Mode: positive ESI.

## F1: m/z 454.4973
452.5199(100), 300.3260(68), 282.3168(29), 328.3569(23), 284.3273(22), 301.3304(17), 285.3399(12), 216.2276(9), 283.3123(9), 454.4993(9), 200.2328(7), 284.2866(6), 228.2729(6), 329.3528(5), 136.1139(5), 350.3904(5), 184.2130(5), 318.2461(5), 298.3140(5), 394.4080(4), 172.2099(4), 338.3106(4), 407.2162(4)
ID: Best ion formula, uncertain: C30H64NO+. This scan alone may not settle the call. Elutes at 655 s.

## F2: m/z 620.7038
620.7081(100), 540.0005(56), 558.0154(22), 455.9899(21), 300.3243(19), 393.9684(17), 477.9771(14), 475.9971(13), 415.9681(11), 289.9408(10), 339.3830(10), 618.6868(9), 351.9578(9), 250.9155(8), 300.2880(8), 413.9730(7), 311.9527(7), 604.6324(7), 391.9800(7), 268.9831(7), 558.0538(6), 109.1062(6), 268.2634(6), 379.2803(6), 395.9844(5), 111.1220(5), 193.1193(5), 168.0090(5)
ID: Reads as inorganic or metal-containing ion. This scan alone may not settle the call. Elutes at 671 s.

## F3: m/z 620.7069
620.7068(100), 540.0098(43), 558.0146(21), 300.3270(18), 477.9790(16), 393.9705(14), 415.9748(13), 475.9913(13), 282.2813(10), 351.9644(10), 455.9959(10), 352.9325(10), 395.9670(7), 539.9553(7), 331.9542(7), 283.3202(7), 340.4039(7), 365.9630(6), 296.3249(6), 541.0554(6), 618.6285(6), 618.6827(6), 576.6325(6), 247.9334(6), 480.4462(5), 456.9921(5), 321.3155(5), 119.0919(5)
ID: Reads as inorganic or metal-containing ion. This scan alone may not settle the call. Elutes at 641 s.

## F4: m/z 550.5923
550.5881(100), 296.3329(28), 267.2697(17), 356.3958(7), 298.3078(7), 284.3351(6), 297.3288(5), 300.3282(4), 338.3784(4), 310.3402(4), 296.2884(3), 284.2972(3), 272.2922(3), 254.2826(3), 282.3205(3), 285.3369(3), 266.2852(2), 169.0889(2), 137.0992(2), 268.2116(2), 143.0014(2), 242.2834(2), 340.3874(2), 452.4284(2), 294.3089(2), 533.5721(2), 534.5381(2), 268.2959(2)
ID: Tentative formulas, best first: C37H76NO+ (42% of fragment height). Elutes at 662 s.

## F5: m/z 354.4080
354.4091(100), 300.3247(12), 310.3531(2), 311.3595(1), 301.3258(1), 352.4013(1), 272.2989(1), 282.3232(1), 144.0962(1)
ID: Best ion formula, uncertain: C24H52N+. This scan alone may not settle the call. Elutes at 665 s.

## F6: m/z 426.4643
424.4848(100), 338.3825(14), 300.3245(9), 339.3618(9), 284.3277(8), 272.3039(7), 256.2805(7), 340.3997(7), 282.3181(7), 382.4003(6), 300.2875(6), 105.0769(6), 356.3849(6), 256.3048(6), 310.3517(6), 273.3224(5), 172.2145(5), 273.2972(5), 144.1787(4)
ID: Best ion formula, uncertain: C28H60NO+. This scan alone may not settle the call. Some main peaks are unassigned, so the spectrum may be mixed. Elutes at 668 s.

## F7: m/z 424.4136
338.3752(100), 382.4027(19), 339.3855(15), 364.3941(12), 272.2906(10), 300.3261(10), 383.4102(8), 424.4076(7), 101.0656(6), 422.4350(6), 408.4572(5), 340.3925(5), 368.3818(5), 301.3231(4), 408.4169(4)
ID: Composition C27H54NO2+; not identified further. This scan alone may not settle the call. Elutes at 654 s.

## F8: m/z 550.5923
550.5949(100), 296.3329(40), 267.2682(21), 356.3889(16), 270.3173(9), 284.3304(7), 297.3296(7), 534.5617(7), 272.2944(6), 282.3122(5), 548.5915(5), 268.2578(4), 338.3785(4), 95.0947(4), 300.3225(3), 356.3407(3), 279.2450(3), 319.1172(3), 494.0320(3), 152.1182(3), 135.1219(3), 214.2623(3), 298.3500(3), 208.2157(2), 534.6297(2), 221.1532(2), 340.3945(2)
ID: Tentative formulas, best first: C37H76NO+ (49% of fragment height). If right, neutral C37H75NO, [M+H]+. Under C37H76NO+: main product ions: 534.5617 C36H72NO+, 356.3889 C23H50NO+, 340.3945 C23H50N+, 338.3785 C23H48N+, 298.3500 C20H44N+, 296.3329 C20H42N+, 272.2944 C17H38NO+, 270.3173 C18H40N+, 267.2682 C18H35O+. Elutes at 645 s.

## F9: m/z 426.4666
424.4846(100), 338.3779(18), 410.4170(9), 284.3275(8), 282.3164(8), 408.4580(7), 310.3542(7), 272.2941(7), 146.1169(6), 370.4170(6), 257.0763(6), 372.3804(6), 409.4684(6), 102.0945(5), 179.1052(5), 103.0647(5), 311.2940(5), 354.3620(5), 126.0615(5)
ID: Best ion formula, uncertain: C28H60NO+. This scan alone may not settle the call. Some main peaks are unassigned, so the spectrum may be mixed. Elutes at 670 s.

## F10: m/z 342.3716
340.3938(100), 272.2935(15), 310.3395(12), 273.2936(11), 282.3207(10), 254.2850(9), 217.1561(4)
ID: Best ion formula, uncertain: C22H48NO+. This spectrum alone may not be enough to confirm it. Some main peaks are unassigned, so the spectrum may be mixed. Elutes at 642 s.

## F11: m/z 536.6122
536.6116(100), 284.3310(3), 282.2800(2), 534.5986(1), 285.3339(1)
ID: Best ion formula, uncertain: C37H78N+. Elutes at 643 s.

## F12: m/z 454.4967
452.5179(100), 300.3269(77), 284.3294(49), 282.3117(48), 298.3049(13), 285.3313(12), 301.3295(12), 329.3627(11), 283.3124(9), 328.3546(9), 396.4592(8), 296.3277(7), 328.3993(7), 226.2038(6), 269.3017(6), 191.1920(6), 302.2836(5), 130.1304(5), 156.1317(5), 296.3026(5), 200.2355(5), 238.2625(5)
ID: Best ion formula, uncertain: C30H64NO+. This scan alone may not settle the call. Elutes at 656 s.

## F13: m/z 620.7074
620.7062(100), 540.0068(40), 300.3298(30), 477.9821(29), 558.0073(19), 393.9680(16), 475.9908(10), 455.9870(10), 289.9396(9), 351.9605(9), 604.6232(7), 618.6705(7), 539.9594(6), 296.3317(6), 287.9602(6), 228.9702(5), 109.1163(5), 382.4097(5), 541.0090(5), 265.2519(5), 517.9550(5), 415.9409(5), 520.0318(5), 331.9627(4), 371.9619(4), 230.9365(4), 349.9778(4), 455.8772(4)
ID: Reads as inorganic or metal-containing ion. This scan alone may not settle the call. Elutes at 651 s.

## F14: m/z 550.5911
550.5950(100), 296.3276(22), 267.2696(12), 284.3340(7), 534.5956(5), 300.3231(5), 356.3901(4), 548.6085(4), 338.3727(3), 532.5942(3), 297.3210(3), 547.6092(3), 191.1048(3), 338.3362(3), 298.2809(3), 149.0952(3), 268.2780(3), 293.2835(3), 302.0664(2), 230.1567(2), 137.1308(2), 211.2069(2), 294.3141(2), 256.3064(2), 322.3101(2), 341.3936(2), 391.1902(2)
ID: Best ion formula, uncertain: C37H76NO+. Elutes at 659 s.

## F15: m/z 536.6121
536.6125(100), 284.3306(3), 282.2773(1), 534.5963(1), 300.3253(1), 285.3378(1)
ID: Composition C37H78N+; not identified further. Elutes at 644 s.

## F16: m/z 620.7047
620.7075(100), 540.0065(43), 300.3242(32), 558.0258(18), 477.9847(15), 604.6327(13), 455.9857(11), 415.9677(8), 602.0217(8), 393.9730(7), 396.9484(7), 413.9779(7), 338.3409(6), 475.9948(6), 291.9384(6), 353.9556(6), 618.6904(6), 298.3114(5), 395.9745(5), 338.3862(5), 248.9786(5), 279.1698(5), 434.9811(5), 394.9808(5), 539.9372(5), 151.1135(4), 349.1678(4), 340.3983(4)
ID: Reads as inorganic or metal-containing ion. This scan alone may not settle the call. Elutes at 673 s.

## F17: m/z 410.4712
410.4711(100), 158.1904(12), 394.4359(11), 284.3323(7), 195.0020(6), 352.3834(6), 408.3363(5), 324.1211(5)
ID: Composition C28H60N+; not identified further. Elutes at 674 s.

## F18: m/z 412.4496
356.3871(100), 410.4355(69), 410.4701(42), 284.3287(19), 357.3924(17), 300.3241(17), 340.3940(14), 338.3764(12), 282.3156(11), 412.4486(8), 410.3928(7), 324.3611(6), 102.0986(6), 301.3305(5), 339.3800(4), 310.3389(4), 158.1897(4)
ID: Best ion formula, uncertain: C27H58NO+. This scan alone may not settle the call. Elutes at 642 s.

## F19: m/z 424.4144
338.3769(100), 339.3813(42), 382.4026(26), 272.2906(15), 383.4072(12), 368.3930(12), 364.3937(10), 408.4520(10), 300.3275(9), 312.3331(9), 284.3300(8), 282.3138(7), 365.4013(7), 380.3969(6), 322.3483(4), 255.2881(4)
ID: Composition C27H54NO2+; not identified further. This scan alone may not settle the call. Elutes at 652 s.

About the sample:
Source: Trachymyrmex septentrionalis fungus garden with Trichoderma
Instrument: impact
Material: fungus garden
Treatment: Trichoderma sp. JKS1884
Extract: dichloromethane-methanol 2:1
Project: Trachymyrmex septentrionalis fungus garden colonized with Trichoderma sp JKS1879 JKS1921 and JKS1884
